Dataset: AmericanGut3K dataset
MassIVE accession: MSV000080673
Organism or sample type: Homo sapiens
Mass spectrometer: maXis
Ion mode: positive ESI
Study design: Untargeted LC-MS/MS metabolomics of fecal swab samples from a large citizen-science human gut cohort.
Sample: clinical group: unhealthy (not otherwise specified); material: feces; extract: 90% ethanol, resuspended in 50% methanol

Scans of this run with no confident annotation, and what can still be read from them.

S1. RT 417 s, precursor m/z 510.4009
peak 255.2312 / 1000 <C16H31O2+>
peak 256.2338 / 156
peak 493.3745 / 139 <C26H53O8+ (NH3 lost)>
peak 510.3985 / 117 <C26H56NO8+ precursor>
peak 89.0584 / 52
peak 142.0254 / 26
peak 494.3733 / 25
peak 133.0856 / 24
Result: Tentatively CCCCCCCCCCCCCC(=O)OCCOCCOCCOCCOCCOCCO or a related isomer (C26H52O8, [M+NH4]+). Class: Fatty Acyls.
Ranked candidates for C26H52O8 [M+NH4]+: CCCCCCCCCCCCCC(=O)OCCOCCOCCOCCOCCOCCO (60%) | something else (40%)

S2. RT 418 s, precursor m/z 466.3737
peak 255.2316 / 1000 <C16H31O2+>
peak 256.2349 / 194
peak 449.3471 / 158 <C24H49O7+ (NH3 lost)>
peak 466.3766 / 35 <C24H52NO7+ precursor>
peak 299.0566 / 28
peak 450.3523 / 22
peak 225.0383 / 21
Result: Tentatively CCCCCCCCCCCCCC(=O)OCCOCCOCCOCCOCCO or a related isomer (C24H48O7, [M+NH4]+). Class: Fatty Acyls.
Ranked candidates for C24H48O7 [M+NH4]+: CCCCCCCCCCCCCC(=O)OCCOCCOCCOCCOCCO (67%) | something else (33%)

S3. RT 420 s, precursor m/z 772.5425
peak 171.1372 / 1000 <C10H19O2+>
peak 772.5408 / 359 <C38H78NO14+ precursor>
peak 172.1431 / 117
peak 143.1051 / 30
peak 255.2330 / 23
peak 592.3905 / 20
Result: Tentatively CCCCCCCC(=O)OCCOCCOCCOCCOCCOCCOCCOCCOCCOCCOCCOC(=O)CCCCCCC or a related isomer (C38H74O14, [M+NH4]+). This scan alone may not settle the call.
Ranked candidates for C38H74O14 [M+NH4]+: CCCCCCCC(=O)OCCOCCOCCOCCOCCOCCOCCOCCOCCOCCOCCOC(=O)CCCCCCC (23%) | CCCCCCCCCC(=O)OCCOCCOCCOCCOCCOCCOCCOCCOCCOCCOCCOC(=O)CCCCC (19%) | CCCCCCCC(=O)OCCOCCOCCOCCOCCOCCOCCOCCOCCOCCOCCOC(=O)C(CC)CCCC (11%) | CCCCC(CC)C(=O)OCCOCCOCCOCCOCCOCCOCCOCCOCCOCCOCCOC(=O)C(CC)CCCC (4%) | something else (43%)

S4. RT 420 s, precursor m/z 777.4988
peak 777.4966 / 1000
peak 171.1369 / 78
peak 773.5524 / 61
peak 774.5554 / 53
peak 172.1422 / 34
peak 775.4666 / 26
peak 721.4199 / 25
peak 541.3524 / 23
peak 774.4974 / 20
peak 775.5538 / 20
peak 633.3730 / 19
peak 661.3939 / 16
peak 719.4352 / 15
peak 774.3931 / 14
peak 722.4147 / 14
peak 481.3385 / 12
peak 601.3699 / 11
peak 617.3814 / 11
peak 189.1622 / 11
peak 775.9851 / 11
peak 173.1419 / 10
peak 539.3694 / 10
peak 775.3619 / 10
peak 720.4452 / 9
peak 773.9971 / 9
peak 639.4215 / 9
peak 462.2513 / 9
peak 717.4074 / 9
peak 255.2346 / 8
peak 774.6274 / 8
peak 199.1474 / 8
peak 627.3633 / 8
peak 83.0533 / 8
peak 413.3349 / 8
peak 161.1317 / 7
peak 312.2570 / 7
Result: Tentative composition C38H74NaO14+. This scan alone may not settle the call.

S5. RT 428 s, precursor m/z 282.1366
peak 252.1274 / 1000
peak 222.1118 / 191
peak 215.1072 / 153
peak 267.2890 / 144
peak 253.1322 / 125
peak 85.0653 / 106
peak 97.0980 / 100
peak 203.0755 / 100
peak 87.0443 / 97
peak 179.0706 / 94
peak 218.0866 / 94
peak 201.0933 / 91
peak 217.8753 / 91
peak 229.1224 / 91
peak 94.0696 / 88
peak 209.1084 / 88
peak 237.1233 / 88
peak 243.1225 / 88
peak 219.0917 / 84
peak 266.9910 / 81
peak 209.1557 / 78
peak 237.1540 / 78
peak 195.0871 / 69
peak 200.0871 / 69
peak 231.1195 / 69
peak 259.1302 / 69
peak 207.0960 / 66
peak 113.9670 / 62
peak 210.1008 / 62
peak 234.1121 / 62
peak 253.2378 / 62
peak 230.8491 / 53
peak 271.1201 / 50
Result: By mass alone: 87.0443 C4H7O2+, 85.0653 C5H9O+.

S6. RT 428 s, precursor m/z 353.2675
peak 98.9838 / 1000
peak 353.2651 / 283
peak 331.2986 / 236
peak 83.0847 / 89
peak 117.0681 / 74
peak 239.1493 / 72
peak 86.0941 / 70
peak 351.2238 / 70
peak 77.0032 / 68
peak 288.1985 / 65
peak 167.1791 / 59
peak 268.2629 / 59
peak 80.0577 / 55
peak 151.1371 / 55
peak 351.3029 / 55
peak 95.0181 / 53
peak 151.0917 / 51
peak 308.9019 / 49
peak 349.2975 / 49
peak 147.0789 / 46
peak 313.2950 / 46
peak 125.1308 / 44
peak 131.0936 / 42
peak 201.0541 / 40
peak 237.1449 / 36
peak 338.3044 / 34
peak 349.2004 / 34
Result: Tentative composition C19H38NaO4+. This ion alone may not settle the call.

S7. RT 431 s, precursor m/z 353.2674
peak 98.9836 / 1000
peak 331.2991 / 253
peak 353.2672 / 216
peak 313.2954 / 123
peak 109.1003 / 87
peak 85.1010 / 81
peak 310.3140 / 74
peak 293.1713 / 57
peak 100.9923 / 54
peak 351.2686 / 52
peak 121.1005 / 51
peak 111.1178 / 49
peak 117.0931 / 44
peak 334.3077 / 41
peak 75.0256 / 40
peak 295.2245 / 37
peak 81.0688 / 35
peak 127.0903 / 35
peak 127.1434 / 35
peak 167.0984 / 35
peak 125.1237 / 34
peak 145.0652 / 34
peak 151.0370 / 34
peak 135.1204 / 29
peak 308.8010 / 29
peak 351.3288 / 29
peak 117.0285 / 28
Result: Tentative composition C19H38NaO4+. This ion alone may not settle the call.

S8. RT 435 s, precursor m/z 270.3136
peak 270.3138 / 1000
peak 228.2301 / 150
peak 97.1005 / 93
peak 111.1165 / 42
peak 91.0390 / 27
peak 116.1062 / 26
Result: The ion is C18H40N+. This scan alone may not settle the call.
